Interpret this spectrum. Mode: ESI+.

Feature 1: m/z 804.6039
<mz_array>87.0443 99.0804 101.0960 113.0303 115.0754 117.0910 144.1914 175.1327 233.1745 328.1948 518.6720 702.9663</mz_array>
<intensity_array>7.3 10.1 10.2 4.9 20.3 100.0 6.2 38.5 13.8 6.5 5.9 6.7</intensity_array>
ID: No confident formula. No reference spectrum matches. Elutes at 368 s.

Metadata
Instrument: Q Exactive
Method: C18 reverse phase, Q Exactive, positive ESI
Run type: blank
Project: Lab ETNP 2017 and 2018
MassIVE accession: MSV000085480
